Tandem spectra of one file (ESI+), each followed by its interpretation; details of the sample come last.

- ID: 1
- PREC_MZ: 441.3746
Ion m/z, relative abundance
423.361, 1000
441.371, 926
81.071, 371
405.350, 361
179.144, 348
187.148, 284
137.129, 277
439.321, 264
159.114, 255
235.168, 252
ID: Tentative composition C30H49O2+. Retention 450 s.

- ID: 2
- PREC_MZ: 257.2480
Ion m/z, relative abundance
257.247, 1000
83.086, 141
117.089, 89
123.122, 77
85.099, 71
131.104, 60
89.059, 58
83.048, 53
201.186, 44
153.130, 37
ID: Ion formula C16H33O2+; adduct and structure open. Retention 451 s.

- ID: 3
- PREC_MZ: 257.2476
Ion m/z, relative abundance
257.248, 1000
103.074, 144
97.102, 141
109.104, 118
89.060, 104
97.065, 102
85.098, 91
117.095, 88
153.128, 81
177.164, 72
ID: Ion C16H33O2+, likely [M+H]+ of C16H32O2; structure open. Retention 453 s.

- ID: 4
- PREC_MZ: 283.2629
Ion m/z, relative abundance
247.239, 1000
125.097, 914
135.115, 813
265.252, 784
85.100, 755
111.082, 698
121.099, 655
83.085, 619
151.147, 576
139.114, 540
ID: Ion formula C18H35O2+; adduct and structure open. Retention 457 s.

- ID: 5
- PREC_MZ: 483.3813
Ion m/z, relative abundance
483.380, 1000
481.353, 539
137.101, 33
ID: Tentative composition C30H52NaO3+. This scan alone may not settle the call. Retention 459 s.

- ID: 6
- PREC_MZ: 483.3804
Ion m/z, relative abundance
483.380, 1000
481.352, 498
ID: Tentative composition C30H52NaO3+. This scan alone may not settle the call. Retention 460 s.

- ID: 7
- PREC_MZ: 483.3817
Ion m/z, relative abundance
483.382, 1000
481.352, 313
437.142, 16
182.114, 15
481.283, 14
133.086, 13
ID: Tentative composition C30H52NaO3+. This scan alone may not settle the call. Retention 461 s.

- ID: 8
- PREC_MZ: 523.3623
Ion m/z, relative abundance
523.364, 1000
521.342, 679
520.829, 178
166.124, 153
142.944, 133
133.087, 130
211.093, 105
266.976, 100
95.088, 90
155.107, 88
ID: Tentative composition C30H51O7+. This scan alone may not settle the call. Retention 461 s.

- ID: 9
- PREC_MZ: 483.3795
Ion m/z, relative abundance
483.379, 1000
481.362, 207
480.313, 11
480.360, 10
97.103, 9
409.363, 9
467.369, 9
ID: Tentative composition C30H52NaO3+. This scan alone may not settle the call. Retention 461 s.

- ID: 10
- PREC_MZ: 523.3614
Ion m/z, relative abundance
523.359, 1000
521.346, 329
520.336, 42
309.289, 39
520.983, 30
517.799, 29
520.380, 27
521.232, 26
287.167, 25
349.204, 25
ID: Tentative composition C30H51O7+. This scan alone may not settle the call. Retention 462 s.

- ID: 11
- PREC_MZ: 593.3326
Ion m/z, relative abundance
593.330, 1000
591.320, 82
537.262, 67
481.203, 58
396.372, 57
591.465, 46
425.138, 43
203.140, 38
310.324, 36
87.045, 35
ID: Tentative composition C33H45N4O6+. This spectrum alone may not be enough to confirm it. Retention 465 s.

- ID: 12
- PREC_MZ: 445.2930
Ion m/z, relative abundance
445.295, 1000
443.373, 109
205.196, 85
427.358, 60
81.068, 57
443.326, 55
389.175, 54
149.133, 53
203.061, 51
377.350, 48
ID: Tentative composition C25H42NaO5+. Another ion of the same compound would help confirm this. Retention 467 s.

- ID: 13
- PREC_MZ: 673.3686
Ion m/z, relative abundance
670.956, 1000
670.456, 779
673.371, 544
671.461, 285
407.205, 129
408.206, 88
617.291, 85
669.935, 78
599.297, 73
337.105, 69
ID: Tentative composition C39H54NaO8+. Another ion of the same compound would help confirm this. Some main peaks are unassigned, so the spectrum may be mixed. Retention 472 s.

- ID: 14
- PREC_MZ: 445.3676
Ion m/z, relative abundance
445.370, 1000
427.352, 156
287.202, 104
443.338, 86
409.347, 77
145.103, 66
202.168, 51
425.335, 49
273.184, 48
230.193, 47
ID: Tentative composition C29H49O3+. Retention 473 s.

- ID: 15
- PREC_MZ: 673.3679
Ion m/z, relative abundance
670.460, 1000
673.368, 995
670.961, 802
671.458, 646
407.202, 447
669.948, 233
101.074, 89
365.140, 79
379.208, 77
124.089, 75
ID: Tentative composition C39H54NaO8+. Another ion of the same compound would help confirm this. Some main peaks are unassigned, so the spectrum may be mixed. Retention 473 s.

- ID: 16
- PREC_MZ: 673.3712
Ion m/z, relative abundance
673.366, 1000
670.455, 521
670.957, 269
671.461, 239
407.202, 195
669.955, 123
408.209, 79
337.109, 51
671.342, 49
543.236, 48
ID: Tentative composition C39H54NaO8+. Another ion of the same compound would help confirm this. Retention 474 s.

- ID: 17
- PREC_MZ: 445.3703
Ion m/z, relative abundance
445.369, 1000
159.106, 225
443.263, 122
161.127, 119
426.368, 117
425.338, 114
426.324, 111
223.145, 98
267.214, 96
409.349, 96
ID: Tentative composition C29H49O3+. This scan alone may not settle the call. Retention 474 s.

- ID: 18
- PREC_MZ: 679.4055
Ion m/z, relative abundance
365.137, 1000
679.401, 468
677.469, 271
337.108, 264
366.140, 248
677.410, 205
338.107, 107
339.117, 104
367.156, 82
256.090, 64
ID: Tentative composition C37H59O11+. This scan alone may not settle the call. Retention 474 s.
Fragment ions: m/z 679.401 C37H59O11+ (precursor) | m/z 365.137 C22H21O5+ | m/z 339.117 C27H15+ | m/z 337.108 C20H17O5+

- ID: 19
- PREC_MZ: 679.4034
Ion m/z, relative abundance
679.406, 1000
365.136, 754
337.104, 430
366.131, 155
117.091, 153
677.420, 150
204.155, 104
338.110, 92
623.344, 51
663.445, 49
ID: Tentative composition C37H59O11+. This scan alone may not settle the call. Retention 476 s.
Fragment ions: m/z 679.406 C37H59O11+ (precursor) | m/z 623.344 C33H51O11+ (loss of C4H8) | m/z 366.131 C18H22O8+• | m/z 365.136 C22H21O5+ | m/z 117.091 C6H13O2+

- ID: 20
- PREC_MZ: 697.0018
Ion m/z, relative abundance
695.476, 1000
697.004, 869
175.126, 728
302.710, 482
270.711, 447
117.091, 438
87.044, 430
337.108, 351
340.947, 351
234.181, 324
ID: Low-mass fragments fit 117.091 C6H13O2+, 87.044 C4H7O2+. Retention 477 s.

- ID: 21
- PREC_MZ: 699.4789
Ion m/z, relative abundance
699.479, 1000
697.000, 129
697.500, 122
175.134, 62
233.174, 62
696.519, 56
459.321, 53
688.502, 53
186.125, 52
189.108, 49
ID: Tentative composition C40H68NaO8+. Another ion of the same compound would help confirm this. Retention 477 s.

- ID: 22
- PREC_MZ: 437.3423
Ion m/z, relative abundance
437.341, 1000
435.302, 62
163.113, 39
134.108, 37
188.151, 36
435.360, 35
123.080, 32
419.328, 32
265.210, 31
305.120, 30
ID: Tentative composition C30H45O2+. This scan alone may not settle the call. Retention 478 s.

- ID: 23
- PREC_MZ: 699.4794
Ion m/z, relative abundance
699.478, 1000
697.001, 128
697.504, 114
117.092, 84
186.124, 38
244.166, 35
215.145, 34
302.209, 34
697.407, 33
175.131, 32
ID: Tentative composition C40H68NaO8+. Another ion of the same compound would help confirm this. Retention 479 s.

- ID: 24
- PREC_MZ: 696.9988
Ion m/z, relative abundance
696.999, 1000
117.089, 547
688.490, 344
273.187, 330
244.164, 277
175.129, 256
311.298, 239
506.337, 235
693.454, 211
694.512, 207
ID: Unassigned. Retention 480 s.

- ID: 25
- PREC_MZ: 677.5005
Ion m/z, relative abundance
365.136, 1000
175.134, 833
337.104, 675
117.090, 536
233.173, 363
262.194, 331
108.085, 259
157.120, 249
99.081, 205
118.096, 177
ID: Tentative composition C40H69O8+. This scan alone may not settle the call. Retention 481 s.

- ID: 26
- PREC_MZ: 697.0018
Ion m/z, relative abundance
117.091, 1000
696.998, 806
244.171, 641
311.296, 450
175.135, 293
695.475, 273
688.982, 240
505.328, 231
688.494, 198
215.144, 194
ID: Low-mass fragments fit 117.091 C6H13O2+. Retention 481 s.

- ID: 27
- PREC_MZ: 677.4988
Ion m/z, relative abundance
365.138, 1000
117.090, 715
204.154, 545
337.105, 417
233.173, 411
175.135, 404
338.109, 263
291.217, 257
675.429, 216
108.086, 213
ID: Tentative composition C40H69O8+. This scan alone may not settle the call. Retention 482 s.

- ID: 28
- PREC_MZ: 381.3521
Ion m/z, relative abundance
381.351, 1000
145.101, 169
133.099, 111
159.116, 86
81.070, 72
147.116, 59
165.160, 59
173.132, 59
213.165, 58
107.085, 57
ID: Tentative composition C28H45+. Retention 484 s.

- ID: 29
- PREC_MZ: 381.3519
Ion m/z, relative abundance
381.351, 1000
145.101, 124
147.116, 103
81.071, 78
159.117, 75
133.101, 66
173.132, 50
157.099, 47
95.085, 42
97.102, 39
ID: Ion C28H45+, likely [M+H-2H2O]+ of C28H48O2; structure open. Likely class: Steroids and steroid derivatives. Retention 485 s.
Fragment ions: m/z 381.351 C28H45+ (precursor) | m/z 173.132 C13H17+ | m/z 159.117 C12H15+ | m/z 147.116 C11H15+ | m/z 145.101 C11H13+ | m/z 133.101 C10H13+ | m/z 97.102 C7H13+ | m/z 95.085 C7H11+ | m/z 81.071 C6H9+
Ranked candidates for C28H48O2 [M+H-2H2O]+: CC(C)C(C)CCC(C)C1CCC2C3C(O)C=C4CC(O)CCC4(C)C3CCC12C 10% | not listed 90%

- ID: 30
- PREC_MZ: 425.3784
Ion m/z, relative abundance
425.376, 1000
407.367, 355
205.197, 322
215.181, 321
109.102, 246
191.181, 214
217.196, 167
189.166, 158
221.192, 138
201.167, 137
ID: Ion formula C30H49O+; adduct and structure open. Retention 485 s.

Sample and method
Organism or sample type: Homo sapiens
Acquired on: maXis
Study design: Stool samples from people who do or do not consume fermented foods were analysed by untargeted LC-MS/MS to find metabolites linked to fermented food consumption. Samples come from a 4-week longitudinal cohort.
Material: feces
Project: Danone fermentation study
Repository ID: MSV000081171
